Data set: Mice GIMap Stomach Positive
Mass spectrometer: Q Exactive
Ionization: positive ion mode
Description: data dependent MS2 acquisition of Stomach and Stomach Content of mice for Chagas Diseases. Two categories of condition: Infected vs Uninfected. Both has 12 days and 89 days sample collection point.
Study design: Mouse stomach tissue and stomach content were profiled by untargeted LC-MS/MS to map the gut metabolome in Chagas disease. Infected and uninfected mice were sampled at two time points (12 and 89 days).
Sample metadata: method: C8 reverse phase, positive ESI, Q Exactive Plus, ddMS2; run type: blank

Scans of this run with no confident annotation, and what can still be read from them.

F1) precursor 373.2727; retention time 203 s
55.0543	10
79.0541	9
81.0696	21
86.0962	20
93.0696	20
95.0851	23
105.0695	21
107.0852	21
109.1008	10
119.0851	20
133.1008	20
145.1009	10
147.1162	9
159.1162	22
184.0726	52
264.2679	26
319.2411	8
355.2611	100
Small ions: 159.1162 C12H15+, 147.1162 C11H15+, 145.1009 C11H13+, 133.1008 C10H13+, 119.0851 C9H11+, 109.1008 C8H13+, 107.0852 C8H11+, 105.0695 C8H9+, 95.0851 C7H11+, 93.0696 C7H9+, 86.0962 C5H12N+, 81.0696 C6H9+, 79.0541 C6H7+, 55.0543 C4H7+.

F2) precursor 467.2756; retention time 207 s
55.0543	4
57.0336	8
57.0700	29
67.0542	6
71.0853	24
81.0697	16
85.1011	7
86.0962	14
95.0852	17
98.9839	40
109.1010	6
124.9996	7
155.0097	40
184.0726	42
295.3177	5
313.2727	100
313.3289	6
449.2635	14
Small ions: 109.1010 C8H13+, 95.0852 C7H11+, 86.0962 C5H12N+, 85.1011 C6H13+, 81.0697 C6H9+, 71.0853 C5H11+, 67.0542 C5H7+, 57.0700 C4H9+, 57.0336 C3H5O+.

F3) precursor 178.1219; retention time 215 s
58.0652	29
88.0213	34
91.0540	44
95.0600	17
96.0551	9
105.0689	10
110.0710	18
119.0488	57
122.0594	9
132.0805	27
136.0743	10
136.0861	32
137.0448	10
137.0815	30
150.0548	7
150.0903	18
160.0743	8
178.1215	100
Likely formula C11H15NO ([M+H]+, ion C11H16NO+). Confidence 0.90.
Fragment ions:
m/z 58.0652 C3H8N+
m/z 91.0540 C7H7+
m/z 105.0689 C8H9+
m/z 119.0488 C8H7O+
m/z 122.0594 C7H8NO+
m/z 132.0805 C9H10N+
m/z 150.0903 C9H12NO+
m/z 178.1215 C11H16NO+ (precursor)

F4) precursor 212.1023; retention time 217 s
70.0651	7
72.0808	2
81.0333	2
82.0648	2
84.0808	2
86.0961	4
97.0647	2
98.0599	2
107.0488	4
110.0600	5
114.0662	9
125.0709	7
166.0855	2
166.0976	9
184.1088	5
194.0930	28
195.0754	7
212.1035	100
The ion is C9H14N3O3+. Confidence 0.99.
Fragment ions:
m/z 70.0651 C4H8N+
m/z 72.0808 C4H10N+
m/z 81.0333 C5H5O+
m/z 82.0648 C5H8N+
m/z 84.0808 C5H10N+
m/z 86.0961 C5H12N+
m/z 97.0647 C6H9O+
m/z 98.0599 C5H8NO+
m/z 107.0488 C7H7O+
m/z 110.0600 C6H8NO+
m/z 114.0662 C4H8N3O+
m/z 125.0709 C6H9N2O+
m/z 166.0976 C8H12N3O+
m/z 195.0754 C9H11N2O3+
m/z 212.1035 C9H14N3O3+ (precursor)

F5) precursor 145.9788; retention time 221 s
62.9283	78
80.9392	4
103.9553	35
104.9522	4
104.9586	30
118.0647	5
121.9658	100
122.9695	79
Reads as inorganic or metal-containing ion. Confidence 0.80.

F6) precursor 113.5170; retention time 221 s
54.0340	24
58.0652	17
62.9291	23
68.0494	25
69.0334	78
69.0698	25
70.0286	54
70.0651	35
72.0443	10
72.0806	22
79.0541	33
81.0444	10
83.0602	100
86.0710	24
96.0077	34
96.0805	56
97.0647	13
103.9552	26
Unknown.

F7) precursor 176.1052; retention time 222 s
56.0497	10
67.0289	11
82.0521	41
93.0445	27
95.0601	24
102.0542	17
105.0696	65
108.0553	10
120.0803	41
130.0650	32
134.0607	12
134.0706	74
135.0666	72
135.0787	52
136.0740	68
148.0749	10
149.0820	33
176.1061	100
Neutral losses: C2H4 to 148.0749. Small ions: 149.0820 C7H9N4+, 148.0749 C9H10NO+, 135.0666 C6H7N4+, 134.0706 C7H8N3+, 130.0650 C9H8N+, 120.0803 C8H10N+, 108.0553 C5H6N3+, 105.0696 C8H9+, 56.0497 C3H6N+.

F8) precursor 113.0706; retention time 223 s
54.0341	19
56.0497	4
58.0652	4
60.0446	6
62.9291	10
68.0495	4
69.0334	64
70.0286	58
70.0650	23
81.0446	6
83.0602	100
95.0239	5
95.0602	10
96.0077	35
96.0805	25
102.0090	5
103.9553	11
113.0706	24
Likely formula C5H8N2O ([M+H]+, ion C5H9N2O+). Confidence 0.73.
Fragment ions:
m/z 54.0341 C3H4N+
m/z 56.0497 C3H6N+
m/z 60.0446 C2H6NO+
m/z 68.0495 C4H6N+
m/z 69.0334 C4H5O+
m/z 70.0286 C3H4NO+
m/z 70.0650 C4H8N+
m/z 81.0446 C4H5N2+
m/z 83.0602 C4H7N2+
m/z 95.0602 C5H7N2+
m/z 113.0706 C5H9N2O+ (precursor)
Chance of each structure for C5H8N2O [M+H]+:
2H-pyrimidin-1-ylmethanol, OCN1C=CC=NC1 0.13
none of these 0.87

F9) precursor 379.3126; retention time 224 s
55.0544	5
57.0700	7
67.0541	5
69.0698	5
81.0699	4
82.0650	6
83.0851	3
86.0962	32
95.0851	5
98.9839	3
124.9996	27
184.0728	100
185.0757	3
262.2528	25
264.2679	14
Small ions: 95.0851 C7H11+, 86.0962 C5H12N+, 82.0650 C5H8N+, 57.0700 C4H9+.

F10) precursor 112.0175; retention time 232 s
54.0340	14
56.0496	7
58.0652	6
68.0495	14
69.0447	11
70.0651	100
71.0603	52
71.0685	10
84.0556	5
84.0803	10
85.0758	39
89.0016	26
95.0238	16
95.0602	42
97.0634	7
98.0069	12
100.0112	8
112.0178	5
No annotation.

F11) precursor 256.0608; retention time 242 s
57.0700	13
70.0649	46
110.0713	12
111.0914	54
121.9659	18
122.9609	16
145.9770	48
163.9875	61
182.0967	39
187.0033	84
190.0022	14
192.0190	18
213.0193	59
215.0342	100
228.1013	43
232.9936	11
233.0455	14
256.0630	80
Likely iron adduct ion: FeC8H16N4O2+. Confidence 0.88.

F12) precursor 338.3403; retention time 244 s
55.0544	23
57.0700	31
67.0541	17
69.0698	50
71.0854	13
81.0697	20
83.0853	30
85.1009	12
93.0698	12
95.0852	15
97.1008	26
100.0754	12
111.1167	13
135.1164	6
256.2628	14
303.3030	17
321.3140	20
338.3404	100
Likely formula C22H43NO ([M+H]+, ion C22H44NO+). A better scan would help confirm this. Confidence 0.91.
Fragment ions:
m/z 55.0544 C4H7+
m/z 57.0700 C4H9+
m/z 67.0541 C5H7+
m/z 69.0698 C5H9+
m/z 71.0854 C5H11+
m/z 81.0697 C6H9+
m/z 83.0853 C6H11+
m/z 85.1009 C6H13+
m/z 93.0698 C7H9+
m/z 95.0852 C7H11+
m/z 97.1008 C7H13+
m/z 100.0754 C5H10NO+
m/z 111.1167 C8H15+
m/z 135.1164 C10H15+
m/z 256.2628 C16H34NO+
m/z 303.3030 C22H39+
m/z 321.3140 C22H41O+
m/z 338.3404 C22H44NO+ (precursor)

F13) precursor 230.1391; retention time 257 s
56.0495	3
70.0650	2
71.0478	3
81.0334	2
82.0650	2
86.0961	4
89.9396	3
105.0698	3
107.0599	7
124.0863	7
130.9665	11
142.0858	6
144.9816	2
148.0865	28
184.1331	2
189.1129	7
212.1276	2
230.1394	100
Likely formula C12H15N5 ([M+H]+, ion C12H16N5+). Confidence 0.70.
Fragment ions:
m/z 56.0495 C3H6N+
m/z 70.0650 C4H8N+
m/z 82.0650 C5H8N+
m/z 86.0961 C5H12N+
m/z 105.0698 C8H9+
m/z 107.0599 C6H7N2+
m/z 124.0863 C6H10N3+
m/z 148.0865 C8H10N3+
m/z 189.1129 C10H13N4+
m/z 230.1394 C12H16N5+ (precursor)

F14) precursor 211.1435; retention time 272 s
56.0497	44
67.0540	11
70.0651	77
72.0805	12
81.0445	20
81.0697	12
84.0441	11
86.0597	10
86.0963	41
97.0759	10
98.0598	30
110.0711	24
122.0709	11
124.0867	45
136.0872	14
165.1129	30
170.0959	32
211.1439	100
Ion formula probably C11H19N2O2+. Confidence 0.82.
Fragment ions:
m/z 56.0497 C3H6N+
m/z 67.0540 C5H7+
m/z 70.0651 C4H8N+
m/z 72.0805 C4H10N+
m/z 81.0445 C4H5N2+
m/z 81.0697 C6H9+
m/z 84.0441 C4H6NO+
m/z 86.0597 C4H8NO+
m/z 86.0963 C5H12N+
m/z 97.0759 C5H9N2+
m/z 98.0598 C5H8NO+
m/z 136.0872 C9H12O+•
m/z 211.1439 C11H19N2O2+ (precursor)

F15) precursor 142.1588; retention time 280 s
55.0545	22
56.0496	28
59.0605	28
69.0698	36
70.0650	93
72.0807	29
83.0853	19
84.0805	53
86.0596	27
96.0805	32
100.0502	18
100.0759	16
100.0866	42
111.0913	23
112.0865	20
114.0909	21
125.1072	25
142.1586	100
The ion is C9H20N+.
